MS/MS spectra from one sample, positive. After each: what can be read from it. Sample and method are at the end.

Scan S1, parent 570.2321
73.066 3 C4H9O+
86.097 3 C5H12N+
101.061 11 C5H9O2+
105.038 15
115.076 6 C6H11O2+
117.055 9 C5H9O3+
135.081 8 C9H11O+
173.096 3 C12H13O+
207.103 6 C12H15O3+
217.049 3 C12H9O4+
227.084 7
239.107 2 C16H15O2+
246.074 6 C11H13NNaO4+
253.142 3 C12H22NaO4+
267.136 9 C16H20NaO2+
283.131 11 C16H20NaO3+
334.143 3 C19H21NNaO3+
335.125 3 C19H20NaO4+
335.237 9
337.254 8 C24H33O+
346.144 3 C20H21NNaO3+
353.250 6 C24H33O2+
356.296 5
357.300 3
362.137 2 C20H21NNaO4+
371.258 6
401.194 11 C21H30NaO6+
412.284 14
418.164 3 C23H25NNaO5+
436.173 34
437.177 7
438.187 8 C20H31NaO9+•
454.184 6 C23H29NNaO7+
498.321 5
510.210 12 C26H33NNaO8+
570.231 100 C28H37NNaO10+ precursor
Assignment: C28H37NNaO10+; most likely C28H37NO10 as [M+Na]+. No structure assigned. Another ion of the same compound would help confirm this. Observed at 426 s.

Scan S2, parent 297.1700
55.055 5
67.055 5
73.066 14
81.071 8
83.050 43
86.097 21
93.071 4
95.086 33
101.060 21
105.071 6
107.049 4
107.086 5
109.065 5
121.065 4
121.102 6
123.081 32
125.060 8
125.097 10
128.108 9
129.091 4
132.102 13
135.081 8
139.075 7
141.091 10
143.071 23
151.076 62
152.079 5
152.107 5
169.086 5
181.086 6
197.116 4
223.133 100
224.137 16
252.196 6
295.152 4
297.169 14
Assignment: Fragments with one fitting formula: 143.071 C7H11O3+, 141.091 C8H13O2+, 135.081 C9H11O+, 132.102 C6H14NO2+, 128.108 C7H14NO+, 125.097 C8H13O+, 125.060 C7H9O2+, 123.081 C8H11O+, 121.102 C9H13+, 109.065 C7H9O+, 105.071 C8H9+, 101.060 C5H9O2+, 95.086 C7H11+, 86.097 C5H12N+, 83.050 C5H7O+, 81.071 C6H9+, 73.066 C4H9O+. Often a marker: 86.097 (leucine or isoleucine immonium); isomers are possible. Observed at 426 s.

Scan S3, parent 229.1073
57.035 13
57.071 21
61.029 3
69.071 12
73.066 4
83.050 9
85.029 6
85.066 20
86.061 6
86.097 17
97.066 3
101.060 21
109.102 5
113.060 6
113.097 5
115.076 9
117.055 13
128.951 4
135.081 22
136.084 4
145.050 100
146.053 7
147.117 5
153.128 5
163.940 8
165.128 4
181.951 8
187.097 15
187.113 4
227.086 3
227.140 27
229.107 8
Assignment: Precursor loses C2H2O to 187.097. Fragments with one fitting formula: 135.081 C9H11O+, 117.055 C5H9O3+, 115.076 C6H11O2+, 113.097 C7H13O+, 113.060 C6H9O2+, 101.060 C5H9O2+, 86.097 C5H12N+, 86.061 C4H8NO+, 85.066 C5H9O+, 85.029 C4H5O2+, 83.050 C5H7O+. Often a marker: 86.097 (leucine or isoleucine immonium); isomers are possible. Observed at 426 s.

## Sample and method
Organism or sample type: Fusarium fujikuroi
Mass spectrometer: Q Exactive
Medium: low-nitrogen ICI medium (6 mM NH4NO3)
Treatment: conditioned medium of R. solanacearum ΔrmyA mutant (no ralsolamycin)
Material: culture extract
Project: Fusarium
